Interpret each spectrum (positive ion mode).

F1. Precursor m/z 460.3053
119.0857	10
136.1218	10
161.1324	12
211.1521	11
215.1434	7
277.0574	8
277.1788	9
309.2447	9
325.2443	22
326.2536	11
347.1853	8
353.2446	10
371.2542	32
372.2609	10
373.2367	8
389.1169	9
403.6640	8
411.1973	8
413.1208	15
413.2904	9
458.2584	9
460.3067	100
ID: Best ion formula, uncertain: C27H42NO5+. tR 287 s.

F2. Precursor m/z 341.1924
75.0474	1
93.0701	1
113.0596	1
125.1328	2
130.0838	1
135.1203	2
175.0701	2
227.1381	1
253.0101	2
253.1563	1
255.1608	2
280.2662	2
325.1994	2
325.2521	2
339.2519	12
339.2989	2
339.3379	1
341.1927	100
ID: Small ions: 125.1328 C9H17+, 93.0701 C7H9+. tR 338 s.

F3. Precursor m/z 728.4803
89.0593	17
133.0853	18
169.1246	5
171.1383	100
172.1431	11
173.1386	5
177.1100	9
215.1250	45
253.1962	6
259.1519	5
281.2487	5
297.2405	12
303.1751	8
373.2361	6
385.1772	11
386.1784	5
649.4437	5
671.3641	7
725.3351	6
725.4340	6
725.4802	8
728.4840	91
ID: Small ions: 173.1386 C7H17N4O+, 171.1383 C10H19O2+, 89.0593 C4H9O2+. tR 355 s.

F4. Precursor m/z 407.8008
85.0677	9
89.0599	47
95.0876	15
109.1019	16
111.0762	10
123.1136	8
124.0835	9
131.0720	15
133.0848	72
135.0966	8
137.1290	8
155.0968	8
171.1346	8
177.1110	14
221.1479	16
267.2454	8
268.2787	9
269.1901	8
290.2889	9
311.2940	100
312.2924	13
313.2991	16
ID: Small ions: 109.1019 C8H13+, 89.0599 C4H9O2+. tR 481 s.

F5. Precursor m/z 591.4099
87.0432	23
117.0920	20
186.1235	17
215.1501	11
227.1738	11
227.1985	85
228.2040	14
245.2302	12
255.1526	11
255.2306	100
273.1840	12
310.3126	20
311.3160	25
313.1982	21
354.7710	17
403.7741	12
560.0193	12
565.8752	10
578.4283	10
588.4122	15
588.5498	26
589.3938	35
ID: Best ion formula, uncertain: C31H59O10+. tR 541 s.

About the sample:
Source: Homo sapiens
Acquired on: maXis
Study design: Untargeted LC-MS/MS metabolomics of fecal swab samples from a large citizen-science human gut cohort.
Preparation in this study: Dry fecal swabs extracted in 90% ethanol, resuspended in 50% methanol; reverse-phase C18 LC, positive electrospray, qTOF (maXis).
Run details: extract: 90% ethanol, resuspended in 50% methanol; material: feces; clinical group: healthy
Dataset: AmericanGut3K dataset
MassIVE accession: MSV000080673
